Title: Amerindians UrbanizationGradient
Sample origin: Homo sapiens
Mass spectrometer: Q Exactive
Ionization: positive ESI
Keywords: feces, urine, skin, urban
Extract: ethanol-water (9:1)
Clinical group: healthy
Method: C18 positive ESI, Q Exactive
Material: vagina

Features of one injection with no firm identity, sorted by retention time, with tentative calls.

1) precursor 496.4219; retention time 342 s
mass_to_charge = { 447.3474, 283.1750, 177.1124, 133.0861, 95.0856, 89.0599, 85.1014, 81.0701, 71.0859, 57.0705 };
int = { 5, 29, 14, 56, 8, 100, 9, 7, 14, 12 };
annotation = ["", "C12H27O7+", "", "", "C7H11+", "", "C6H13+", "C6H9+", "C5H11+", "C4H9+"]
Annotation: Likely formula C26H54O7 ([M+NH4]+, ion C26H58NO7+).
Candidates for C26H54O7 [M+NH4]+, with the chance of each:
- 3,6,9,12,15,18-Hexaoxadotriacontan-1-ol, CCCCCCCCCCCCCCOCCOCCOCCOCCOCCOCCO: 0.30
- CCCCCCCCCCCCC(C)OCCOCCOCCOCCOCCOCCO (in silico): 0.07
- not listed: 0.63

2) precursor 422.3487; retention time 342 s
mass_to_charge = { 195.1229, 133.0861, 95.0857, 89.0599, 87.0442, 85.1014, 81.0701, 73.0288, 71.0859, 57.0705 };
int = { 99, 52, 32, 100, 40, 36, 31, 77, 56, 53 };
annotation = ["C8H19O5+", "", "C7H11+", "", "C4H7O2+", "C6H13+", "C6H9+", "C3H5O2+", "C5H11+", "C4H9+"]
Annotation: Likely formula C22H44O6 ([M+NH4]+, ion C22H48NO6+). Likely class: Carboxylic acids and derivatives. This scan alone may not settle the call.
Candidates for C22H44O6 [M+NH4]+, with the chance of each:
- CCCCCCCCCCCCCOCCOCCOCCOCCOC=O (in silico): 0.16
- not listed: 0.84

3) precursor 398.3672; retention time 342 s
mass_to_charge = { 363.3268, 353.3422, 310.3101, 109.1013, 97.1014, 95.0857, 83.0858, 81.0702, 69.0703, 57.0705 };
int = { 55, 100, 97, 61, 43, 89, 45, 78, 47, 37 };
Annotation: By mass alone: 109.1013 C8H13+, 97.1014 C7H13+, 95.0857 C7H11+, 83.0858 C6H11+, 81.0702 C6H9+, 69.0703 C5H9+, 57.0705 C4H9+.

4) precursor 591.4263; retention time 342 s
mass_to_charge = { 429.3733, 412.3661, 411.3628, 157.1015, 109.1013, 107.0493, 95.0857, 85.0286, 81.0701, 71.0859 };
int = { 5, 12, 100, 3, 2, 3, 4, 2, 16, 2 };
annotation = ["C29H49O2+", "", "C29H47O+", "", "", "", "", "", "C6H9+", ""]
Annotation: Tentatively CCC(CCC(C)C1CCC2C3C(=O)C=C4CC(OC5OC(CO)C(O)C(O)C5O)CCC4(C)C3CCC12C)C(C)C or a related isomer (C35H58O7, [M+H]+).
Candidates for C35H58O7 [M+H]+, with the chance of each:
- CCC(CCC(C)C1CCC2C3C(=O)C=C4CC(OC5OC(CO)C(O)C(O)C5O)CCC4(C)C3CCC12C)C(C)C: 0.67
- not listed: 0.33

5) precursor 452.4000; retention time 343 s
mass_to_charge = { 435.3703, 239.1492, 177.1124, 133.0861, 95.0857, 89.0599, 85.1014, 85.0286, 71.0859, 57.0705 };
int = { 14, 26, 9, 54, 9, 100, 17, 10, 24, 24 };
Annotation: By mass alone: 95.0857 C7H11+, 89.0599 C4H9O2+, 85.1014 C6H13+, 85.0286 C4H5O2+, 71.0859 C5H11+, 57.0705 C4H9+.

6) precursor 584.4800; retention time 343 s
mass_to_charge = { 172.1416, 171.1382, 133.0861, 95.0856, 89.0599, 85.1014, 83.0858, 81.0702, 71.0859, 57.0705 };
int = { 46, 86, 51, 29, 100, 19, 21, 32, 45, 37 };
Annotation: By mass alone: 171.1382 C10H19O2+, 95.0856 C7H11+, 89.0599 C4H9O2+, 85.1014 C6H13+, 83.0858 C6H11+, 81.0702 C6H9+, 71.0859 C5H11+, 57.0705 C4H9+.

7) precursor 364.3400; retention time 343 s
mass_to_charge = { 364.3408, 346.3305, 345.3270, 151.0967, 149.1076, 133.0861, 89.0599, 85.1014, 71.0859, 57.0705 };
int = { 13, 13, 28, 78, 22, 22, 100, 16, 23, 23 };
annotation = ["precursor", "", "", "C6H15O4+", "", "", "", "C6H13+", "C5H11+", "C4H9+"]
Annotation: Tentatively 2-[2-(2-tetradecoxyethoxy)ethoxy]ethanol, CCCCCCCCCCCCCCOCCOCCOCCO or a related isomer (C20H42O4, [M+NH4]+). Likely class: Organooxygen compounds.
Candidates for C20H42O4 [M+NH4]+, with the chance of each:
- 2-[2-(2-tetradecoxyethoxy)ethoxy]ethanol, CCCCCCCCCCCCCCOCCOCCOCCO: 0.61
- not listed: 0.39

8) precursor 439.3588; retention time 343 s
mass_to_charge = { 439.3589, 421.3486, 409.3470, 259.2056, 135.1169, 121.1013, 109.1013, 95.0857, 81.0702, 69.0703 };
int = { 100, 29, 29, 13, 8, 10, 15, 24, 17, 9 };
annotation = ["precursor", "C30H45O+", "C29H45O+", "C18H27O+", "C10H15+", "", "C8H13+", "C7H11+", "C6H9+", "C5H9+"]
Annotation: Tentative composition C30H47O2+. This scan alone may not settle the call.

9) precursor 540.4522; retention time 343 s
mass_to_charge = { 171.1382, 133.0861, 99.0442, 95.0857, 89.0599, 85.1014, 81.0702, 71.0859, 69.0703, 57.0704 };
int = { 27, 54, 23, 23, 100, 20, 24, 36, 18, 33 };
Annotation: By mass alone: 171.1382 C10H19O2+, 99.0442 C5H7O2+, 95.0857 C7H11+, 89.0599 C4H9O2+, 85.1014 C6H13+, 81.0702 C6H9+, 71.0859 C5H11+, 69.0703 C5H9+, 57.0704 C4H9+.

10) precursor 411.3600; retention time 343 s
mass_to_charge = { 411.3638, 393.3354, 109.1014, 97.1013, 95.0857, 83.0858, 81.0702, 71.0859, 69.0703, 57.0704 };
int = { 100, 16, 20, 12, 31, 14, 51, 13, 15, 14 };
annotation = ["precursor", "", "C8H13+", "C7H13+", "C7H11+", "C6H11+", "C6H9+", "C5H11+", "C5H9+", "C4H9+"]
Annotation: Likely formula C29H46O ([M+H]+, ion C29H47O+). Likely class: Steroids and steroid derivatives.
Candidates, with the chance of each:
- Stigmasta-3,5-dien-7-one, CCC(CCC(C)C1CCC2C3C(=O)C=C4C=CCCC4(C)C3CCC12C)C(C)C as [M+H]+: 0.32
- CCC(CCC(C)C1CCC2C3C(=O)C=C4CC(O)CCC4(C)C3CCC12C)C(C)C as [M+H-H2O]+: 0.06
- Stigmasta-4,6-dien-3-one, CCC(CCC(C)C1CCC2C3C=CC4=CC(=O)CCC4(C)C3CCC12C)C(C)C as [M+H]+: 0.04
- not listed: 0.58

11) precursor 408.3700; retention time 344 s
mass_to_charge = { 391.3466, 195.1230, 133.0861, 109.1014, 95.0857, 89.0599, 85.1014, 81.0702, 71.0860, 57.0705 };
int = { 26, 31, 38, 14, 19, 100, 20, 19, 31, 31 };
annotation = ["", "C8H19O5+", "", "C8H13+", "C7H11+", "", "C6H13+", "C6H9+", "C5H11+", "C4H9+"]
Annotation: Tentatively 2-[2-[2-(2-tetradecoxyethoxy)ethoxy]ethoxy]ethanol, CCCCCCCCCCCCCCOCCOCCOCCOCCO or a related isomer (C22H46O5, [M+NH4]+). Likely class: Organooxygen compounds.
Candidates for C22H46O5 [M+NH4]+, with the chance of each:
- 2-[2-[2-(2-tetradecoxyethoxy)ethoxy]ethoxy]ethanol, CCCCCCCCCCCCCCOCCOCCOCCOCCO: 0.65
- not listed: 0.35

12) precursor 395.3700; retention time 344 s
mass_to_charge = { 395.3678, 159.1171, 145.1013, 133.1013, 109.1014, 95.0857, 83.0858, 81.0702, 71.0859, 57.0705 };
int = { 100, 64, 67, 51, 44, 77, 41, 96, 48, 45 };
annotation = ["precursor", "C12H15+", "C11H13+", "", "C8H13+", "C7H11+", "C6H11+", "C6H9+", "C5H11+", "C4H9+"]
Annotation: Likely formula C29H50O2 ([M+H-2H2O]+, ion C29H47+). Likely class: Steroids and steroid derivatives.

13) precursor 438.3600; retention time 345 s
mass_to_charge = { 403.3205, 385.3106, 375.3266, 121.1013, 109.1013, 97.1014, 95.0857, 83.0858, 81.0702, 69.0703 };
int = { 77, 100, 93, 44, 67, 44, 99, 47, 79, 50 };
annotation = ["C26H43O3+", "C26H41O2+", "C25H43O2+", "", "C8H13+", "C7H13+", "C7H11+", "C6H11+", "C6H9+", "C5H9+"]
Annotation: Likely formula C26H44O4 ([M+NH4]+, ion C26H48NO4+). This scan alone may not settle the call.

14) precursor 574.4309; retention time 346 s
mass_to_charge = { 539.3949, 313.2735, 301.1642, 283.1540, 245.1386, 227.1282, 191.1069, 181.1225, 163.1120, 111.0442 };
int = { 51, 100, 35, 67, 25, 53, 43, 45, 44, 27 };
annotation = ["C31H55O7+", "C19H37O3+", "C15H25O6+", "C15H23O5+", "C12H21O5+", "C12H19O4+", "C12H15O2+", "C11H17O2+", "C11H15O+", "C6H7O2+"]
Annotation: Tentative composition C31H60NO8+.

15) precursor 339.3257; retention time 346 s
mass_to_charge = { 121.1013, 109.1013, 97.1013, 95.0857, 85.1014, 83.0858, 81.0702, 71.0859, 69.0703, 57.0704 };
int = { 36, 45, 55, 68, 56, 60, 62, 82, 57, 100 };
annotation = ["", "C8H13+", "C7H13+", "C7H11+", "C6H13+", "C6H11+", "C6H9+", "C5H11+", "C5H9+", "C4H9+"]
Annotation: Tentatively 8-hydroxydocosanoic acid, CCCCCCCCCCCCCCC(O)CCCCCCC(=O)O or a related isomer (C22H44O3, [M+H-H2O]+). Likely class: Fatty Acyls.

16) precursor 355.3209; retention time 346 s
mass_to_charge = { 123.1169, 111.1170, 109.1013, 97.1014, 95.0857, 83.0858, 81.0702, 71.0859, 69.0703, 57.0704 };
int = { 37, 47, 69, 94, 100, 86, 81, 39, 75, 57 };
annotation = ["C9H15+", "C8H15+", "C8H13+", "C7H13+", "C7H11+", "C6H11+", "C6H9+", "C5H11+", "C5H9+", "C4H9+"]
Annotation: Likely formula C22H42O3 ([M+H]+, ion C22H43O3+).

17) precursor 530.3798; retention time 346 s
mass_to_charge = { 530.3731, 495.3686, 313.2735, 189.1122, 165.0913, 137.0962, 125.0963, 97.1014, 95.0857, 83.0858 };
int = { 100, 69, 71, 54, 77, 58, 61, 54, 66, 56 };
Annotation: By mass alone: 137.0962 C9H13O+, 97.1014 C7H13+, 95.0857 C7H11+, 83.0858 C6H11+. Formula candidates: C27H52N3O7+ (100% of fragment height).

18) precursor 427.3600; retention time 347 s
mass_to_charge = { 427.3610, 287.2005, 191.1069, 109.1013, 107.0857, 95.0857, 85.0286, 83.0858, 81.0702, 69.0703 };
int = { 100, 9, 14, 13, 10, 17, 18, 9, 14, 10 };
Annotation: By mass alone: 109.1013 C8H13+, 107.0857 C8H11+, 95.0857 C7H11+, 85.0286 C4H5O2+, 83.0858 C6H11+, 81.0702 C6H9+, 69.0703 C5H9+.

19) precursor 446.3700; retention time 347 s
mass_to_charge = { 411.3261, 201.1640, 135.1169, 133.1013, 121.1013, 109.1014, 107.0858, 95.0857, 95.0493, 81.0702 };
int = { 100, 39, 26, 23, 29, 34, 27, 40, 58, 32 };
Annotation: Tentative composition C29H49O3+. What was isolated is the M+1 isotope of that ion.

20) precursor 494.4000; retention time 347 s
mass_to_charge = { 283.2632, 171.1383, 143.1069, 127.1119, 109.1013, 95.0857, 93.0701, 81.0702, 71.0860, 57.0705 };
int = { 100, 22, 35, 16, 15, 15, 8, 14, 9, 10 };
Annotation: Formula candidates: C33H52NO2+ (96% of fragment height). Assuming C33H52NO2+: assigned ions: 283.2632 C18H35O2+, 171.1383 C10H19O2+, 143.1069 C8H15O2+, 127.1119 C8H15O+, 109.1013 C8H13+, 95.0857 C7H11+, 93.0701 C7H9+, 81.0702 C6H9+, 71.0860 C5H11+, 57.0705 C4H9+.

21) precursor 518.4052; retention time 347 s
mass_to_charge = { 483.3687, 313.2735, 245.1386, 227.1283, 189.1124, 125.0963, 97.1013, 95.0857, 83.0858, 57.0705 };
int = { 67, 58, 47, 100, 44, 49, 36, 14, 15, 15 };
annotation = ["C28H51O6+", "C19H37O3+", "C12H21O5+", "C12H19O4+", "C9H17O4+", "", "C7H13+", "C7H11+", "C6H11+", "C4H9+"]
Annotation: Tentative composition C28H56NO7+.

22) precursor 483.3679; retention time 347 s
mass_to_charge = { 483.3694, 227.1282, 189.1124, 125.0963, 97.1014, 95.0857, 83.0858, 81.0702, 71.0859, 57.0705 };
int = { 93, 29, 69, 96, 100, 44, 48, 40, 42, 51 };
annotation = ["precursor", "C12H19O4+", "C9H17O4+", "", "C7H13+", "C7H11+", "C6H11+", "C6H9+", "C5H11+", "C4H9+"]
Annotation: Tentative composition C28H51O6+. May be an in-source fragment.

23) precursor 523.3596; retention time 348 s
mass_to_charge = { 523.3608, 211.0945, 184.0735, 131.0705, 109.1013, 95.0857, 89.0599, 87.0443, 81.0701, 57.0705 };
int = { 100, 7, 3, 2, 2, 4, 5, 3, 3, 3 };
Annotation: By mass alone: 131.0705 C6H11O3+, 109.1013 C8H13+, 95.0857 C7H11+, 89.0599 C4H9O2+, 87.0443 C4H7O2+, 81.0701 C6H9+, 57.0705 C4H9+.

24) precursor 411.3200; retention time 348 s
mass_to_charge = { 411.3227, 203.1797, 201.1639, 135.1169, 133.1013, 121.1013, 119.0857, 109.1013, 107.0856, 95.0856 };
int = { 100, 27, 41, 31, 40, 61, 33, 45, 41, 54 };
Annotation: Formula candidates: C23H43N2O4+ (91% of fragment height). Top candidate: [M+H]+ of C23H42N2O4. Assuming C23H43N2O4+: main product ions: 203.1797 C15H23+, 201.1639 C15H21+, 135.1169 C10H15+, 119.0857 C9H11+, 109.1013 C8H13+, 107.0856 C8H11+, 95.0856 C7H11+.

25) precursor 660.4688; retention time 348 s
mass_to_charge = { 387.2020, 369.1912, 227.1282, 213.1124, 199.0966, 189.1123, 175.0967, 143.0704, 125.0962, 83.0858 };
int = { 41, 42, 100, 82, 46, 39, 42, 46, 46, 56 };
annotation = ["C19H31O8+", "", "C12H19O4+", "C11H17O4+", "C10H15O4+", "C9H17O4+", "C8H15O4+", "C7H11O3+", "", "C6H11+"]
Annotation: Tentative composition C35H66NO10+.

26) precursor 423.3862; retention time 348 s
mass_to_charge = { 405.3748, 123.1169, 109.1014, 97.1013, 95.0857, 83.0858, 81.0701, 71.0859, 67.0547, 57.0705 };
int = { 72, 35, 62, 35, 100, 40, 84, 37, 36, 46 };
annotation = ["C27H49O2+", "C9H15+", "C8H13+", "C7H13+", "C7H11+", "C6H11+", "C6H9+", "C5H11+", "C5H7+", "C4H9+"]
Annotation: A weak lead: FA 27:2;O, C27H50O3, [M+H]+.

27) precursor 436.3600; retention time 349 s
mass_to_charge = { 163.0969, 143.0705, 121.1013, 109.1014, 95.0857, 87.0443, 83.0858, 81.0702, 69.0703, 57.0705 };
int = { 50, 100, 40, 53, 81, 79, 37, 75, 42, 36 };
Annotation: By mass alone: 143.0705 C7H11O3+, 109.1014 C8H13+, 95.0857 C7H11+, 87.0443 C4H7O2+, 83.0858 C6H11+, 81.0702 C6H9+, 69.0703 C5H9+, 57.0705 C4H9+.

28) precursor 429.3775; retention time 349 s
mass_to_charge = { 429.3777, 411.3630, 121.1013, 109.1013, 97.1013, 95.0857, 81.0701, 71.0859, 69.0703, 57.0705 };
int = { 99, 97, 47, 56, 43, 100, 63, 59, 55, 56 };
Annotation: By mass alone: 109.1013 C8H13+, 97.1013 C7H13+, 95.0857 C7H11+, 81.0701 C6H9+, 71.0859 C5H11+, 69.0703 C5H9+, 57.0705 C4H9+.

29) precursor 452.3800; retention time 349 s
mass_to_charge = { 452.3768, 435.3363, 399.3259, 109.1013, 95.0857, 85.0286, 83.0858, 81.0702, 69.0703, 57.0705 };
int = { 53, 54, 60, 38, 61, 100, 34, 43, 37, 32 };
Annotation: By mass alone: 109.1013 C8H13+, 95.0857 C7H11+, 85.0286 C4H5O2+, 83.0858 C6H11+, 81.0702 C6H9+, 69.0703 C5H9+, 57.0705 C4H9+.

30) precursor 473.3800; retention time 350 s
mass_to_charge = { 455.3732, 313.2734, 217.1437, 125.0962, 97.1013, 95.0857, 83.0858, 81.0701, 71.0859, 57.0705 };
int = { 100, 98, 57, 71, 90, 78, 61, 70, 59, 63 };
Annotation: By mass alone: 97.1013 C7H13+, 95.0857 C7H11+, 83.0858 C6H11+, 81.0701 C6H9+, 71.0859 C5H11+, 57.0705 C4H9+.
